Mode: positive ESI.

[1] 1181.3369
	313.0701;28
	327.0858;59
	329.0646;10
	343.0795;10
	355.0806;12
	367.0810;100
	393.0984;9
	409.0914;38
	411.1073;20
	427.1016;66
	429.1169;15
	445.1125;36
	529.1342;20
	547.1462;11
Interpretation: The ion is C56H61O28+. This scan alone may not settle the call. (p = 0.95). Retention 6.1 min.

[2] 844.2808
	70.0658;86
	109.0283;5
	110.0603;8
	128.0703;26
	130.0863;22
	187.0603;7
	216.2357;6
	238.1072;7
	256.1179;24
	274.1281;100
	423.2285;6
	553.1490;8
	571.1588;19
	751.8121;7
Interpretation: Small ions: 110.0603 C6H8NO+, 70.0658 C4H8N+. Commonly read as 70.0658 (proline immonium), though other structures fit. Retention 6.3 min.

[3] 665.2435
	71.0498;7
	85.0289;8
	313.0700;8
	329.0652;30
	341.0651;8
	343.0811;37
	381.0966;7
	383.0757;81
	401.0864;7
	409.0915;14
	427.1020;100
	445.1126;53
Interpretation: Likely formula C32H40O15 ([M+H]+, ion C32H41O15+). (p = 0.82). Retention 6.3 min.

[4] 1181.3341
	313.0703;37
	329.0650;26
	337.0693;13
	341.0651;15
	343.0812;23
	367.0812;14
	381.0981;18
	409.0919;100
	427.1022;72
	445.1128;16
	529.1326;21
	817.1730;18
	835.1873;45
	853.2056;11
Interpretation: Peaks explained: 835.1873 C44H35O17+, 427.1022 C22H19O9+, 409.0919 C22H17O8+, 313.0703 C17H13O6+. Best ion formula, uncertain: C56H61O28+. (p = 0.82). Retention 6.3 min.

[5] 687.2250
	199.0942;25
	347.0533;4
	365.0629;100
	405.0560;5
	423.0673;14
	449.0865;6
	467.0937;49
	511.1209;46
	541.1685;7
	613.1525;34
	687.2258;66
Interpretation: Main product ions: 467.0937 C22H20NaO10+, 365.0629 C18H14NaO7+. Likely formula C32H40O15 ([M+Na]+, ion C32H40NaO15+). (p = 0.77). Retention 6.3 min.

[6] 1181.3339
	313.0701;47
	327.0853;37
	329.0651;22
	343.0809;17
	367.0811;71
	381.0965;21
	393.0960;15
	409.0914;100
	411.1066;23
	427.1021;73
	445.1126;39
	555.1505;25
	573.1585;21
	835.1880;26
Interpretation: Best ion formula, uncertain: C56H61O28+. This scan alone may not settle the call. (p = 0.81). Retention 6.3 min.

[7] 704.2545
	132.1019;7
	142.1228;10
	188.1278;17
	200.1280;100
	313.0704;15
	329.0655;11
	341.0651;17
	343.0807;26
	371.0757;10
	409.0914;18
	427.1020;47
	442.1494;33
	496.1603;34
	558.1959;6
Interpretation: Fragments: 496.1603 C26H26NO9+, 442.1494 C23H24NO8+, 427.1020 C22H19O9+, 200.1280 C10H18NO3+. Likely formula C34H41NO15 ([M+H]+, ion C34H42NO15+). (p = 0.71). Retention 6.2 min.

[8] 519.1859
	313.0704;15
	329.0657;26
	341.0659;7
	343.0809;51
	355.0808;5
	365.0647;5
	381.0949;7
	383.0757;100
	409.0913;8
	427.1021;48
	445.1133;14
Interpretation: Assigned ions: 343.0809 C18H15O7+, 329.0657 C17H13O7+, 313.0704 C17H13O6+. Likely formula C26H30O11 ([M+H]+, ion C26H31O11+). Some main peaks are unassigned, so the spectrum may be mixed. Retention 6.3 min.

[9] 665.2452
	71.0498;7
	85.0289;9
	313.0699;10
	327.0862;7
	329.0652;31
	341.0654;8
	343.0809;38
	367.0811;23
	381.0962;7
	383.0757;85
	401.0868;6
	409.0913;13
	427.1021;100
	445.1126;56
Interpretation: Peaks explained: 445.1126 C22H21O10+, 427.1021 C22H19O9+, 383.0757 C20H15O8+. Likely formula C32H40O15 ([M+H]+, ion C32H41O15+). (p = 0.82). Retention 6.2 min.

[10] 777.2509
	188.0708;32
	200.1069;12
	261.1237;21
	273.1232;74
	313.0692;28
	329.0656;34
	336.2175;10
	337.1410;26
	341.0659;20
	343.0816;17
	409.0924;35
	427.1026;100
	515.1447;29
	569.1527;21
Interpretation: No confident match or formula. Retention 6.1 min.

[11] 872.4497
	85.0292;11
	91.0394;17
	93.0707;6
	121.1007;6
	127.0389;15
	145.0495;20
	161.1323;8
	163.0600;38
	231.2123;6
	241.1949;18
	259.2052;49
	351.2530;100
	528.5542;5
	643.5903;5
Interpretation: Small ions: 161.1323 C12H17+, 91.0394 C3H7O3+, 85.0292 C4H5O2+. Retention 6.2 min.

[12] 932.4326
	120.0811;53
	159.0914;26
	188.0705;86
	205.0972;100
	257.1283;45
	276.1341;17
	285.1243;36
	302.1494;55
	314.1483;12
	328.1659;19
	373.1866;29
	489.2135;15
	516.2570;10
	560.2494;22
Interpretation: Small ions: 159.0914 C10H11N2+, 120.0811 C8H10N+. Commonly read as 159.0914 (tryptophan immonium), 120.0811 (phenylalanine immonium), though other structures fit. Retention 6.1 min.

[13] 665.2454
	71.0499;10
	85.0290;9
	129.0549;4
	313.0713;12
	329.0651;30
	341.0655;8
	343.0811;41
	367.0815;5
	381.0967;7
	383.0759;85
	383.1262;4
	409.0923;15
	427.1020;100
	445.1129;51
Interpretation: Fragments: 445.1129 C22H21O10+, 427.1020 C22H19O9+, 383.0759 C20H15O8+. Likely formula C32H40O15 ([M+H]+, ion C32H41O15+). (p = 0.82). Retention 6.2 min.

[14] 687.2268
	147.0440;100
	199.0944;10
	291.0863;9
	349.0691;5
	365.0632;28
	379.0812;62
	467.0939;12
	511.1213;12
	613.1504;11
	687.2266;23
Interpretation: Likely formula C32H40O15 ([M+Na]+, ion C32H40NaO15+). This scan alone may not settle the call. (p = 0.72). Retention 6.2 min.

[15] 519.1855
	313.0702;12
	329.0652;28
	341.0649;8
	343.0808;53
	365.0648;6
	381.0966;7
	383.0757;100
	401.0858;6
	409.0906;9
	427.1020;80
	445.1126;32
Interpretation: Main product ions: 445.1126 C22H21O10+, 343.0808 C18H15O7+. Likely formula C26H30O11 ([M+H]+, ion C26H31O11+). Some main peaks are unassigned, so the spectrum may be mixed. Retention 6.3 min.

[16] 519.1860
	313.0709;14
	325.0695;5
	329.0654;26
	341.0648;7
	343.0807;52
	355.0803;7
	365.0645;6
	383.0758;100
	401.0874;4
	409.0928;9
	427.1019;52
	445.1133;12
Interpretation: Assigned ions: 445.1133 C22H21O10+, 343.0807 C18H15O7+, 329.0654 C17H13O7+, 313.0709 C17H13O6+. Likely formula C26H30O11 ([M+H]+, ion C26H31O11+). Some main peaks are unassigned, so the spectrum may be mixed. Retention 6.2 min.

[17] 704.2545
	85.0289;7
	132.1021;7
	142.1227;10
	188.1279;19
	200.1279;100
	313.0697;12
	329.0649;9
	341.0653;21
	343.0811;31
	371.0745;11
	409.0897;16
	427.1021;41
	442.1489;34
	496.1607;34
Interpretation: Fragment formulas: 442.1489 C23H24NO8+, 427.1021 C22H19O9+, 200.1279 C10H18NO3+. Likely formula C34H41NO15 ([M+H]+, ion C34H42NO15+). (p = 0.71). Retention 6.3 min.

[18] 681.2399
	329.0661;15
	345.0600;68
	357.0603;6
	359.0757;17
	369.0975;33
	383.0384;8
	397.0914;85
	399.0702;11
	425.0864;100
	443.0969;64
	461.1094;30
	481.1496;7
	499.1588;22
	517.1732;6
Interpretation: Likely formula C32H40O16 ([M+H]+, ion C32H41O16+). This scan alone may not settle the call. (p = 0.80). Retention 6.1 min.

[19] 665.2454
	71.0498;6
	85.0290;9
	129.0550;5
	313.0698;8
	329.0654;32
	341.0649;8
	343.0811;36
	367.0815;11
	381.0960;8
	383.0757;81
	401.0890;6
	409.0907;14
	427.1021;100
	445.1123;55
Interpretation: Main product ions: 445.1123 C22H21O10+, 427.1021 C22H19O9+, 383.0757 C20H15O8+, 367.0815 C20H15O7+, 343.0811 C18H15O7+, 329.0654 C17H13O7+. Likely formula C32H40O15 ([M+H]+, ion C32H41O15+). (p = 0.82). Retention 6.2 min.

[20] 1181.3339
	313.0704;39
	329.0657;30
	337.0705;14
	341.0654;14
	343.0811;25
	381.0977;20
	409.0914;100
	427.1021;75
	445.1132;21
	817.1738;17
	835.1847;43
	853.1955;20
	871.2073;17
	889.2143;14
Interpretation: Main product ions: 835.1847 C44H35O17+, 427.1021 C22H19O9+, 409.0914 C22H17O8+. Best ion formula, uncertain: C56H61O28+. (p = 0.82). Retention 6.3 min.

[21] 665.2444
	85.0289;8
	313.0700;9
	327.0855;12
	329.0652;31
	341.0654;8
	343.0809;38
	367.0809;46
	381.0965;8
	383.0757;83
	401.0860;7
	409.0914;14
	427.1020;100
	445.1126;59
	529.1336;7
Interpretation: Assigned ions: 427.1020 C22H19O9+, 383.0757 C20H15O8+. Likely formula C32H40O15 ([M+H]+, ion C32H41O15+). (p = 0.82). Retention 6.2 min.

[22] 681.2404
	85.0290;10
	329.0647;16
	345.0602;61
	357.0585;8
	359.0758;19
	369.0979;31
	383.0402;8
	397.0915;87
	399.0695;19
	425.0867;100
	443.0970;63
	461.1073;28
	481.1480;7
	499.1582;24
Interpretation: Likely formula C32H40O16 ([M+H]+, ion C32H41O16+). This scan alone may not settle the call. (p = 0.82). Retention 6.1 min.

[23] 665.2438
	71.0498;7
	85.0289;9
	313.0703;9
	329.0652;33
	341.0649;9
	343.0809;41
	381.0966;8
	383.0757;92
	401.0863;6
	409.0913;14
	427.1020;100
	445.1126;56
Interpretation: Assigned ions: 445.1126 C22H21O10+, 427.1020 C22H19O9+, 383.0757 C20H15O8+, 343.0809 C18H15O7+. Likely formula C32H40O15 ([M+H]+, ion C32H41O15+). (p = 0.82). Retention 6.3 min.

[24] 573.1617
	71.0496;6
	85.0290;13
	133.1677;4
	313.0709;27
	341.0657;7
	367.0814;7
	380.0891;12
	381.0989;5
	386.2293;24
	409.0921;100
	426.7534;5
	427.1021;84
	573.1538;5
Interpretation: Fragment formulas: 427.1021 C22H19O9+, 409.0921 C22H17O8+. Likely formula C28H28O13 ([M+H]+, ion C28H29O13+). (p = 0.76). Retention 6.1 min.

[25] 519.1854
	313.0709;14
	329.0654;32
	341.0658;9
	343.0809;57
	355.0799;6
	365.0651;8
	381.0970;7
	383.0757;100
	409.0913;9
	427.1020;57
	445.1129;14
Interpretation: Fragment formulas: 445.1129 C22H21O10+, 343.0809 C18H15O7+, 329.0654 C17H13O7+, 313.0709 C17H13O6+. Likely formula C26H30O11 ([M+H]+, ion C26H31O11+). Some main peaks are unassigned, so the spectrum may be mixed. Retention 6.3 min.

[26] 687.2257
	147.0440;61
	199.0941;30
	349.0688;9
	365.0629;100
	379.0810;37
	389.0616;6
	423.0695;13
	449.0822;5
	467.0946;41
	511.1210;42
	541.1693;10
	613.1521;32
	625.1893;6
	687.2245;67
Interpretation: Likely formula C32H40O15 ([M+Na]+, ion C32H40NaO15+). This scan alone may not settle the call. (p = 0.72). Retention 6.2 min.

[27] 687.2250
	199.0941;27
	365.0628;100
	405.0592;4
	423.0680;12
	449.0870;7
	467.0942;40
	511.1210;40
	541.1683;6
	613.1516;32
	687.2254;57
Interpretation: Peaks explained: 511.1210 C24H24NaO11+, 467.0942 C22H20NaO10+, 365.0628 C18H14NaO7+. Likely formula C32H40O15 ([M+Na]+, ion C32H40NaO15+). (p = 0.77). Retention 6.3 min.

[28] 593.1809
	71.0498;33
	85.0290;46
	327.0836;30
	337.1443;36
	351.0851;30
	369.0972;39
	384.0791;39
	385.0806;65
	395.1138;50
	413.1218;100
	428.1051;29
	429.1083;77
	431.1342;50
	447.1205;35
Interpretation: Candidate ion formulas, none certain: C27H33N2O11S+ 0.23. Small ions: 85.0290 C4H5O2+, 71.0498 C4H7O+. Retention 6.3 min.

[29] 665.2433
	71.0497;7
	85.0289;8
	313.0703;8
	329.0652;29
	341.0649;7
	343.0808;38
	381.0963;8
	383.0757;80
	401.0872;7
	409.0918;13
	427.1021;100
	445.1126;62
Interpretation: Fragments: 445.1126 C22H21O10+, 427.1021 C22H19O9+, 383.0757 C20H15O8+. Likely formula C32H40O15 ([M+H]+, ion C32H41O15+). (p = 0.82). Retention 6.3 min.

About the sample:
Organism or sample type: Senna hebecarpa
MS platform: Orbitrap Fusion
Setting: botanical garden, adult live plants
Project: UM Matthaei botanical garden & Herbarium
